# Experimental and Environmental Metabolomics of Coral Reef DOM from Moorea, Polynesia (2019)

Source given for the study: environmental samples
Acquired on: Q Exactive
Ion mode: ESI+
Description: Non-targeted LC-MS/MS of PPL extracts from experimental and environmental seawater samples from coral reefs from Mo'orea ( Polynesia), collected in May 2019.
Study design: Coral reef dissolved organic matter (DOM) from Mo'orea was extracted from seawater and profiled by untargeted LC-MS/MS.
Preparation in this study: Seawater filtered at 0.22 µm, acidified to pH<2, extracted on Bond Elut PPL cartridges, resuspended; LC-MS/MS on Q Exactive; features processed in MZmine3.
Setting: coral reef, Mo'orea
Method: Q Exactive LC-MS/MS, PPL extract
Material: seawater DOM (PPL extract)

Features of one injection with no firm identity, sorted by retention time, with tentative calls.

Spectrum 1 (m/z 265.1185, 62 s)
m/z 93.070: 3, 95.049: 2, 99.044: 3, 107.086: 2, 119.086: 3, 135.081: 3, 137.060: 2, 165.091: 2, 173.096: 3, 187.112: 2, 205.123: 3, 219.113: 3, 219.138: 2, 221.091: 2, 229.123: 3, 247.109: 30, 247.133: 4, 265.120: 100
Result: C13H17N2O4+; most likely C13H16N2O4 as [M+H]+. No structure assigned.

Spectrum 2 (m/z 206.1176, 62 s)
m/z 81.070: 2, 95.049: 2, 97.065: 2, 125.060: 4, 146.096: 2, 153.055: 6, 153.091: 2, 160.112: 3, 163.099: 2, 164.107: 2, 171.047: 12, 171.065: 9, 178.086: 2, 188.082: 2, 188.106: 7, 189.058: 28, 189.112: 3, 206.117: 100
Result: Ion formula probably C12H16NO2+.

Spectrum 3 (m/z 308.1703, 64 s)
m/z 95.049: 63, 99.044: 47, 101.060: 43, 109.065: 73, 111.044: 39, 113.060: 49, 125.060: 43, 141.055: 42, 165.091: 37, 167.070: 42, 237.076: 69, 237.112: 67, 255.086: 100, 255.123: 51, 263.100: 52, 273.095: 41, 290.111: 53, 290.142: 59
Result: Ion formula probably C13H26NO7+. Another ion of the same compound would help confirm this.
Assigned peaks: 255.123: C13H19O5+; 237.112: C13H17O4+; 167.070: C9H11O3+; 141.055: C7H9O3+; 113.060: C6H9O2+; 111.044: C6H7O2+; 109.065: C7H9O+; 101.060: C5H9O2+; 99.044: C5H7O2+; 95.049: C6H7O+

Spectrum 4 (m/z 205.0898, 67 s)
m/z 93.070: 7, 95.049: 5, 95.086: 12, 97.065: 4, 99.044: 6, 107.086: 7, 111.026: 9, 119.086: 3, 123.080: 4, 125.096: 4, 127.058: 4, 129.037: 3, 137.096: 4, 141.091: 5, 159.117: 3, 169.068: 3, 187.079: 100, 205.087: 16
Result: Ion formula probably C9H17O3S+.
Assigned peaks: 205.087: C9H17O3S+ (precursor); 187.079: C9H15O2S+; 141.091: C8H13O2+; 127.058: C7H11S+; 111.026: C6H7S+; 107.086: C8H11+; 99.044: C5H7O2+; 95.086: C7H11+; 95.049: C6H7O+; 93.070: C7H9+

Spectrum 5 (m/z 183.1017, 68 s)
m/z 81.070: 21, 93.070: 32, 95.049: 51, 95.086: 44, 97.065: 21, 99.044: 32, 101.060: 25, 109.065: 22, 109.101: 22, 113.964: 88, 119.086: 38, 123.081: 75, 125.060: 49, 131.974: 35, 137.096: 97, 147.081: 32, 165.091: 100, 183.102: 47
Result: C10H15O3+; most likely C10H14O3 as [M+H]+. No structure assigned.
Assigned peaks: 183.102: C10H15O3+ (precursor); 147.081: C10H11O+; 137.096: C9H13O+; 119.086: C9H11+; 109.101: C8H13+; 109.065: C7H9O+; 101.060: C5H9O2+; 99.044: C5H7O2+; 97.065: C6H9O+; 95.086: C7H11+; 95.049: C6H7O+; 93.070: C7H9+; 81.070: C6H9+

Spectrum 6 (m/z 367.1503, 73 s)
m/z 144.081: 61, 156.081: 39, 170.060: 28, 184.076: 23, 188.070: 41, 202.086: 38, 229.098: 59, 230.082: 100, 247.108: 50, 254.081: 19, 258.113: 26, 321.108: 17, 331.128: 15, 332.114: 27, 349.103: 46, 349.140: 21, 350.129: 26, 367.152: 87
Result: [M+H]+ of C17H22N2O7; best candidate, uncertain: Tryptophan 2-C-mannoside, NC(Cc1c(C2OC(CO)C(O)C(O)C2O)[nH]c2ccccc12)C(=O)O.
Assigned peaks: 367.152: C17H23N2O7+ (precursor); 349.140: C17H21N2O6+; 332.114: C17H18NO6+; 331.128: C17H19N2O5+; 321.108: C15H17N2O6+; 258.113: C15H16NO3+; 254.081: C15H12NO3+; 247.108: C13H15N2O3+; 230.082: C13H12NO3+; 229.098: C13H13N2O2+; 202.086: C12H12NO2+; 188.070: C11H10NO2+; 184.076: C12H10NO+; 170.060: C11H8NO+; 156.081: C11H10N+; 144.081: C10H10N+
Possible structures for C17H22N2O7 [M+H]+ (probability): 0.58 Tryptophan 2-C-mannoside, NC(Cc1c(C2OC(CO)C(O)C(O)C2O)[nH]c2ccccc12)C(=O)O; 0.10 O=C(O)C1Cc2c([nH]c3ccccc23)C(C(O)C(O)C(O)C(O)CO)N1; 0.06 1-beta-D-Glucopyranosyl-L-tryptophan, NC(Cc1cn(C2OC(CO)C(O)C(O)C2O)c2ccccc12)C(=O)O; 0.26 other

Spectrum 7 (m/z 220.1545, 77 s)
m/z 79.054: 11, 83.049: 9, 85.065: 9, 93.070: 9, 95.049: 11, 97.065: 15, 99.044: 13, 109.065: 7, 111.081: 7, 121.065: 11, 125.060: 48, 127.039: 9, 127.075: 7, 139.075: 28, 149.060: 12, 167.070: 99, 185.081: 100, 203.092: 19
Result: Ion formula probably C10H22NO4+.

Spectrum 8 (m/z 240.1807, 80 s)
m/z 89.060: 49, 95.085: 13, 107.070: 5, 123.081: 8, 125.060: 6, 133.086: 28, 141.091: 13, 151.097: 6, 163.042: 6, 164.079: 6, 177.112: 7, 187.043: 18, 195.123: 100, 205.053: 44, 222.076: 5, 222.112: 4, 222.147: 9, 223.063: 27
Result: C10H26NO5+; most likely C10H22O5 as [M+NH4]+. No structure assigned.
Assigned peaks: 195.123: C8H19O5+; 177.112: C8H17O4+; 151.097: C6H15O4+; 141.091: C8H13O2+; 107.070: C4H11O3+; 95.085: C7H11+; 89.060: C4H9O2+

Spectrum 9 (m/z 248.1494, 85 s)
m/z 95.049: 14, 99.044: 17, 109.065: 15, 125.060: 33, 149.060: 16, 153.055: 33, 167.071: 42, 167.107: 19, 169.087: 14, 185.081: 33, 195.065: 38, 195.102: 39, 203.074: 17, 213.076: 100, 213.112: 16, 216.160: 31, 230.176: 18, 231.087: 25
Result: C11H22NO5+; most likely C11H18O5 as [M+NH4]+. No structure assigned.
Assigned peaks: 213.112: C11H17O4+; 195.102: C11H15O3+; 185.081: C9H13O4+; 169.087: C9H13O3+; 167.107: C10H15O2+; 167.071: C9H11O3+; 153.055: C8H9O3+; 149.060: C9H9O2+; 109.065: C7H9O+; 99.044: C5H7O2+; 95.049: C6H7O+

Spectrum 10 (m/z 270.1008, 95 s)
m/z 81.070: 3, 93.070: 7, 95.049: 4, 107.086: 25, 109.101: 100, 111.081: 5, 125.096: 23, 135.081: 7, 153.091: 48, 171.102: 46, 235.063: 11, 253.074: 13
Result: Mass differences fit NH3 to 253.074, H2O + NH3 to 235.063. Formula candidates: C9H20NO6S+ 0.60. Assuming C9H20NO6S+: fragments: 253.074 C9H17O6S+, 235.063 C9H15O5S+, 171.102 C9H15O3+, 125.096 C8H13O+, 111.081 C7H11O+, 109.101 C8H13+, 107.086 C8H11+, 95.049 C6H7O+, 93.070 C7H9+.

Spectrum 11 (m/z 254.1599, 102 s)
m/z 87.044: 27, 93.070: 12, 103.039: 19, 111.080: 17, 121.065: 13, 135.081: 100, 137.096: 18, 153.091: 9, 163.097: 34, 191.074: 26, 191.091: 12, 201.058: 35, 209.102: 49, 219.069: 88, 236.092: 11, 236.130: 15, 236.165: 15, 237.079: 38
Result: C10H24NO6+; most likely C10H20O6 as [M+NH4]+. No structure assigned. This scan alone may not settle the call.
Assigned peaks: 209.102: C8H17O6+; 191.091: C8H15O5+; 163.097: C7H15O4+; 137.096: C9H13O+; 121.065: C8H9O+; 111.080: C7H11O+; 103.039: C4H7O3+; 93.070: C7H9+; 87.044: C4H7O2+

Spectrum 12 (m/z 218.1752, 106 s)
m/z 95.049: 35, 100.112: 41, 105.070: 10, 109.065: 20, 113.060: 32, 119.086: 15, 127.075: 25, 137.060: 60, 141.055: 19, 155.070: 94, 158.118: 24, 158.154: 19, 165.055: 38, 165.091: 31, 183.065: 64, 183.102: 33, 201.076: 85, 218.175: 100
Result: C11H24NO3+; most likely C11H23NO3 as [M+H]+. No structure assigned. Much of the strong signal is not assigned to this ion.

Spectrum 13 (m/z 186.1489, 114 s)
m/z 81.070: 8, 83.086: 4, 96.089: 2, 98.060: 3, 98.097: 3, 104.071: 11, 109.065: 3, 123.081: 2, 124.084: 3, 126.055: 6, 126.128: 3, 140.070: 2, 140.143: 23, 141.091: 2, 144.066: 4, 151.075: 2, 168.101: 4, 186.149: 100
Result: C10H20NO2+; most likely C10H19NO2 as [M+H]+. No structure assigned. Class: Carboxylic acids and derivatives.
Assigned peaks: 186.149: C10H20NO2+ (precursor); 141.091: C8H13O2+; 140.143: C9H18N+; 126.128: C8H16N+; 109.065: C7H9O+; 104.071: C4H10NO2+; 98.097: C6H12N+; 98.060: C5H8NO+; 83.086: C6H11+; 81.070: C6H9+
Possible structures for C10H19NO2 [M+H]+ (probability): 0.15 1-aminocyclononane-1-carboxylic acid, NC1(C(=O)O)CCCCCCCC1; 0.85 other

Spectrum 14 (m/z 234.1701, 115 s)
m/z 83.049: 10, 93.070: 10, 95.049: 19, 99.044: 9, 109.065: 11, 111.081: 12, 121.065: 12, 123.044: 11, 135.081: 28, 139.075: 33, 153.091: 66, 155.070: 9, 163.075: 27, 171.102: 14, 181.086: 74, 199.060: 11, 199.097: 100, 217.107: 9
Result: Ion formula C11H24NO4+; adduct and structure open.
Assigned peaks: 171.102: C9H15O3+; 123.044: C7H7O2+; 121.065: C8H9O+; 111.081: C7H11O+; 109.065: C7H9O+; 99.044: C5H7O2+; 95.049: C6H7O+; 93.070: C7H9+; 83.049: C5H7O+

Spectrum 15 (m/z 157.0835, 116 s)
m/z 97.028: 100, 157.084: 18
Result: Ion formula C6H14NaO3+; adduct and structure open. Another ion of the same compound would help confirm this. Much of the strong signal is not assigned to this ion.

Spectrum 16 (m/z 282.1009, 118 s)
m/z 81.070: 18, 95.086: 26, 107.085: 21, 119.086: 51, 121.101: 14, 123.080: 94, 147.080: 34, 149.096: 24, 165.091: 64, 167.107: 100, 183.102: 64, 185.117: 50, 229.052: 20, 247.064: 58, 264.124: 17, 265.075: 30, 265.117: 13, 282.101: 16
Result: C10H20NO6S+; most likely C10H16O6S as [M+NH4]+. No structure assigned.
Assigned peaks: 282.101: C10H20NO6S+ (precursor); 265.075: C10H17O6S+; 247.064: C10H15O5S+; 229.052: C10H13O4S+; 185.117: C10H17O3+; 183.102: C10H15O3+; 147.080: C10H11O+; 119.086: C9H11+; 107.085: C8H11+; 95.086: C7H11+; 81.070: C6H9+

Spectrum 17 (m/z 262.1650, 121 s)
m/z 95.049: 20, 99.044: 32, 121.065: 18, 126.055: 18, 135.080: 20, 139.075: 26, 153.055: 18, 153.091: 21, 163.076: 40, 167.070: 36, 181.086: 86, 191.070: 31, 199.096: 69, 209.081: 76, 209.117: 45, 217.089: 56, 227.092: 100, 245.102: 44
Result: Ion formula C12H24NO5+; adduct and structure open. Another ion of the same compound would help confirm this.
Assigned peaks: 209.117: C12H17O3+; 199.096: C10H15O4+; 181.086: C10H13O3+; 167.070: C9H11O3+; 163.076: C10H11O2+; 126.055: C6H8NO2+; 121.065: C8H9O+; 99.044: C5H7O2+; 95.049: C6H7O+

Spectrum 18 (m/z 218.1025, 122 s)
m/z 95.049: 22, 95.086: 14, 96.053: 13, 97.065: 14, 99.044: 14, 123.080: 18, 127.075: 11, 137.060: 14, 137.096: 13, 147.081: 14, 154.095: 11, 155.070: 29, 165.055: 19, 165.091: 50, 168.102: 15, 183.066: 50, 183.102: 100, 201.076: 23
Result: Ion formula probably C9H16NO5+.

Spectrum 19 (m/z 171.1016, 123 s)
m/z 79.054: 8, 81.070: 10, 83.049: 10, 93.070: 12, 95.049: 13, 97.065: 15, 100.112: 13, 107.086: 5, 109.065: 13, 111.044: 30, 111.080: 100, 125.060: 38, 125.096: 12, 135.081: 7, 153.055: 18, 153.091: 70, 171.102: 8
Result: C9H15O3+; most likely C9H14O3 as [M+H]+. No structure assigned.
Assigned peaks: 171.102: C9H15O3+ (precursor); 125.096: C8H13O+; 111.080: C7H11O+; 111.044: C6H7O2+; 109.065: C7H9O+; 107.086: C8H11+; 97.065: C6H9O+; 95.049: C6H7O+; 93.070: C7H9+; 83.049: C5H7O+; 81.070: C6H9+; 79.054: C6H7+

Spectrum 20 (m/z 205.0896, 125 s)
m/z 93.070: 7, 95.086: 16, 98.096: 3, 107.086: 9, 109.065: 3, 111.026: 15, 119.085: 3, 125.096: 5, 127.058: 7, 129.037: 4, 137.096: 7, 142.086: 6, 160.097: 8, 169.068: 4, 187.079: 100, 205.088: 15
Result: C9H17O3S+; most likely C9H16O3S as [M+H]+. No structure assigned.
Assigned peaks: 205.088: C9H17O3S+ (precursor); 187.079: C9H15O2S+; 169.068: C9H13OS+; 137.096: C9H13O+; 127.058: C7H11S+; 125.096: C8H13O+; 111.026: C6H7S+; 107.086: C8H11+; 95.086: C7H11+; 93.070: C7H9+

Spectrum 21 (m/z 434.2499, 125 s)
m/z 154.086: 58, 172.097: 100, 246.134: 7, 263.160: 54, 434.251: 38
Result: Low-mass fragments fit 172.097 C8H14NO3+, 154.086 C8H12NO2+. Formula candidates: C19H36N3O8+ 0.39.

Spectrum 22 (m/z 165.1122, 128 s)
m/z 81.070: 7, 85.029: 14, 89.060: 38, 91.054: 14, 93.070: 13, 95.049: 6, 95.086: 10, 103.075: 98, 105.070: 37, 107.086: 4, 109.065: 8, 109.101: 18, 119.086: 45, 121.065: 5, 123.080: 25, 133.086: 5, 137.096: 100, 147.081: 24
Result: Ion formula C7H17O4+; adduct and structure open. Much of the strong signal is not assigned to this ion.

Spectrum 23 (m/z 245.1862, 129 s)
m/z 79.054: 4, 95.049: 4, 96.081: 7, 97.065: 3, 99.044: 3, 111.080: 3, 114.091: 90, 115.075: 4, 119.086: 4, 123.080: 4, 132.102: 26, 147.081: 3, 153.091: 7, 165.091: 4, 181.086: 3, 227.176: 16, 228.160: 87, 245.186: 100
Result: [M+H]+ of C12H24N2O3, probably N-(6-aminohexanoyl)-6-aminohexanoic acid, NCCCCCC(=O)NCCCCCC(=O)O. Class: Fatty Acyls.
Assigned peaks: 245.186: C12H25N2O3+ (precursor); 228.160: C12H22NO3+; 227.176: C12H23N2O2+; 132.102: C6H14NO2+ from *NCCCCCC(=O)O; 119.086: C9H11+; 115.075: C6H11O2+ from *CCCCCC(=O)O; 114.091: C6H12NO+ from *C(=O)CCCCCN; 96.081: C6H10N+; 95.049: C6H7O+; 79.054: C6H7+
Possible structures for C12H24N2O3 [M+H]+ (probability): 0.72 N-(6-aminohexanoyl)-6-aminohexanoic acid, NCCCCCC(=O)NCCCCCC(=O)O; 0.28 other

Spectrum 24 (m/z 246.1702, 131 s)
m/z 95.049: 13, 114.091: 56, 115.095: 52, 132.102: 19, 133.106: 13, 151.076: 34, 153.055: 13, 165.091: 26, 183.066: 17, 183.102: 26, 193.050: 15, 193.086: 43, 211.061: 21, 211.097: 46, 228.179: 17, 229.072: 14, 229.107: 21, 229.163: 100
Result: Ion formula probably C12H24NO4+.

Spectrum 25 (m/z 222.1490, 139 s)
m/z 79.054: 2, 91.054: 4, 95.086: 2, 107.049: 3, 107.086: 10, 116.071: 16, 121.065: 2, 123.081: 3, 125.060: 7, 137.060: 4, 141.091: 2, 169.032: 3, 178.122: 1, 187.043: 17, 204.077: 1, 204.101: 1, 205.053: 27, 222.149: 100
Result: Ion formula C13H20NO2+; adduct and structure open.
